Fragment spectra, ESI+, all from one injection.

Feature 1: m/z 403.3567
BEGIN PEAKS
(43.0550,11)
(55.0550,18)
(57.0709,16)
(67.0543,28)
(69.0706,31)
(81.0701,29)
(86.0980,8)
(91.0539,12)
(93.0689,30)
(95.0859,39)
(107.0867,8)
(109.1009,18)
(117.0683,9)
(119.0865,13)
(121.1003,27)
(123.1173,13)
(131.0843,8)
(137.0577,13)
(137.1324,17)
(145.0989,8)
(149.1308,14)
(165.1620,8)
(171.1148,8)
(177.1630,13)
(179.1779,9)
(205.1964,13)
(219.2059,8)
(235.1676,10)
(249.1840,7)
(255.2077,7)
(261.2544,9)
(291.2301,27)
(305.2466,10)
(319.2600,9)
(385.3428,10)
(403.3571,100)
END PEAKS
Fragments with one fitting formula: 137.1324 C10H17+, 121.1003 C9H13+, 109.1009 C8H13+, 95.0859 C7H11+, 91.0539 C7H7+, 81.0701 C6H9+, 67.0543 C5H7+. Possible markers: 91.0539 (benzyl or tropylium). Formula: undetermined. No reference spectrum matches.

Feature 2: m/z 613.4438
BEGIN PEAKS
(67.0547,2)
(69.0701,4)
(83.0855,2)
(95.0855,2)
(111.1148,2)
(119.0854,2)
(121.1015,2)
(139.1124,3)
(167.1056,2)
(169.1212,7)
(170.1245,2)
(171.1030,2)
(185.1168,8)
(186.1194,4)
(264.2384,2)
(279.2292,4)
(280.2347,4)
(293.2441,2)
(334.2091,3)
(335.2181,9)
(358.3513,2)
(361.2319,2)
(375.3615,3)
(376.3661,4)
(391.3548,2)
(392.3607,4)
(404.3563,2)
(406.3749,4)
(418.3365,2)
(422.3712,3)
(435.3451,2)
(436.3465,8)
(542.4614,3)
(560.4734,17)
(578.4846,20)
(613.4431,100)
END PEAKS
Fragments with one fitting formula: 121.1015 C9H13+, 119.0854 C9H11+, 95.0855 C7H11+, 83.0855 C6H11+, 69.0701 C5H9+, 67.0547 C5H7+. Formula: undetermined. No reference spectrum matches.

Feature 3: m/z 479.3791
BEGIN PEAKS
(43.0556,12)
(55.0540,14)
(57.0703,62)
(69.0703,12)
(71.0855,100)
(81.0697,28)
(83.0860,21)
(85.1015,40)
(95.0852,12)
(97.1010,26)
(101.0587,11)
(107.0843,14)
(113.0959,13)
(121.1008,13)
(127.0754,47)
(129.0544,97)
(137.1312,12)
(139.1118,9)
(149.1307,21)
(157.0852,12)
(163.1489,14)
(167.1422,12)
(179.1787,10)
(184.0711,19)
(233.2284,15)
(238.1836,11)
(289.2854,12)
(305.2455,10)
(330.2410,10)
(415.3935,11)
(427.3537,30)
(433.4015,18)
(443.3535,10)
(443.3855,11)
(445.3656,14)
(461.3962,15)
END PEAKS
Fragments with one fitting formula: 139.1118 C9H15O+, 129.0544 C6H9O3+, 127.0754 C7H11O2+, 121.1008 C9H13+, 113.0959 C7H13O+, 97.1010 C7H13+, 95.0852 C7H11+, 85.1015 C6H13+, 83.0860 C6H11+, 81.0697 C6H9+, 71.0855 C5H11+, 69.0703 C5H9+, 57.0703 C4H9+, 55.0540 C4H7+. Formula: undetermined. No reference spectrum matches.

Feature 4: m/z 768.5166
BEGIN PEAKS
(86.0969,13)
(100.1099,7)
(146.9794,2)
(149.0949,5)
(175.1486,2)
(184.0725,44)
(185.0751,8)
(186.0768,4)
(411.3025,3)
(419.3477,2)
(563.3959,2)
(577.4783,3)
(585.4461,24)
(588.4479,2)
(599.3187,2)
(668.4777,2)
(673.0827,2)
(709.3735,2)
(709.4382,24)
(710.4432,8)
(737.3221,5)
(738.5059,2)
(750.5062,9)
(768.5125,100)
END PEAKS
A weak lead: PC 34:5;O, C42H74NO9P, [M+H]+.
Annotated peaks: m/z 768.5125 C42H75NO9P+ (precursor); m/z 750.5062 C42H73NO8P+ loss of H2O; m/z 738.5059 C41H73NO8P+ loss of CH2O; m/z 668.4777 C41H67NO4P+ loss of CH8O5; m/z 585.4461 C30H66O8P+ loss of C12H9NO; m/z 184.0725 C5H15NO4P+; m/z 175.1486 C13H19+; m/z 149.0949 C10H13O+; m/z 86.0969 C5H12N+

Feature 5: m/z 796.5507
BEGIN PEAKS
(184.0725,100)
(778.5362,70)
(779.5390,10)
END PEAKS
Likely the lipid PC 36:5;O (C44H78NO9P, [M+H]+).
Annotated peaks: m/z 778.5362 C44H77NO8P+ loss of H2O; m/z 184.0725 C5H15NO4P+

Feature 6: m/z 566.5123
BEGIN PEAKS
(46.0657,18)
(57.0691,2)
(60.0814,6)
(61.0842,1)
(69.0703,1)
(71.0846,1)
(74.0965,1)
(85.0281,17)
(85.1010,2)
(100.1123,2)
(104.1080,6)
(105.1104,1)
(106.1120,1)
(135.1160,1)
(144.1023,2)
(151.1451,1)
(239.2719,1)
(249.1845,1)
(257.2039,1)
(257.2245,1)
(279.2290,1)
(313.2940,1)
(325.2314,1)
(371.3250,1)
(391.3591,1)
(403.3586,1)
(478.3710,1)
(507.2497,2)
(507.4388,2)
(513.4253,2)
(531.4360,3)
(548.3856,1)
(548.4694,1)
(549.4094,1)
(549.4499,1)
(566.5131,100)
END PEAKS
Precursor loses C3H9N to 507.4388. Fragments with one fitting formula: 135.1160 C10H15+, 100.1123 C6H14N+, 85.1010 C6H13+, 85.0281 C4H5O2+, 74.0965 C4H12N+, 57.0691 C4H9+, 46.0657 C2H8N+. Possible markers: 85.0281 (the acylcarnitine marker). Formula: undetermined. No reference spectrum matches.

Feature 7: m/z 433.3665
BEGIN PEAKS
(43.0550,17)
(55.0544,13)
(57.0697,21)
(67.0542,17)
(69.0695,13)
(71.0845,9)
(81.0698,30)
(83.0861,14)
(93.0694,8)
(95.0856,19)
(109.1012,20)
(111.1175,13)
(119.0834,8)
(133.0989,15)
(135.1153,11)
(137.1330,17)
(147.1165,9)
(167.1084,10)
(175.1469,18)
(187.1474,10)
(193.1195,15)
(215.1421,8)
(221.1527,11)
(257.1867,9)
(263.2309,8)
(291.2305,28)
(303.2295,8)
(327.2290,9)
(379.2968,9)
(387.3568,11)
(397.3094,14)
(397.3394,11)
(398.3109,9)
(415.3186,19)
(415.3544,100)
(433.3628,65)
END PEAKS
Precursor loses H2O to 415.3544. Tentative formulas, best first: C28H49O3+, score 0.97. Under C28H49O3+: peaks explained: 415.3544 C28H47O2+, 291.2305 C19H31O2+, 221.1527 C14H21O2+, 215.1421 C15H19O+, 187.1474 C14H19+, 175.1469 C13H19+, 147.1165 C11H15+, 137.1330 C10H17+, 111.1175 C8H15+, 109.1012 C8H13+, 95.0856 C7H11+, 93.0694 C7H9+, 83.0861 C6H11+, 81.0698 C6H9+, 71.0845 C5H11+, 69.0695 C5H9+, 67.0542 C5H7+, 57.0697 C4H9+, 55.0544 C4H7+, 43.0550 C3H7+. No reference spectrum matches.

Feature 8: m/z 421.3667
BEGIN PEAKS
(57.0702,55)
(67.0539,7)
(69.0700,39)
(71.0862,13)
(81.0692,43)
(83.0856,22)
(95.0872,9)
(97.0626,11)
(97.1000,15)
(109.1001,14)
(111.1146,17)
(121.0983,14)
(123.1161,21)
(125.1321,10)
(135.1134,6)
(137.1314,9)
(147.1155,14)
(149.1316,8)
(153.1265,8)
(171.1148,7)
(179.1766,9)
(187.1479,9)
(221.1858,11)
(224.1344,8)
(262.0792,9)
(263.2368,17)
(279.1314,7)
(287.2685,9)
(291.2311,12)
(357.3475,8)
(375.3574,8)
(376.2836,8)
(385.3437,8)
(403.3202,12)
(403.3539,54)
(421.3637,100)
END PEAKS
Fragments with one fitting formula: 149.1316 C11H17+, 125.1321 C9H17+, 123.1161 C9H15+, 83.0856 C6H11+, 81.0692 C6H9+, 69.0700 C5H9+, 67.0539 C5H7+, 57.0702 C4H9+. Formula: undetermined. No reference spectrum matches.

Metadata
Organism or sample type: Homo sapiens
Mass spectrometer: 6545 Q-TOF LC/MS
Study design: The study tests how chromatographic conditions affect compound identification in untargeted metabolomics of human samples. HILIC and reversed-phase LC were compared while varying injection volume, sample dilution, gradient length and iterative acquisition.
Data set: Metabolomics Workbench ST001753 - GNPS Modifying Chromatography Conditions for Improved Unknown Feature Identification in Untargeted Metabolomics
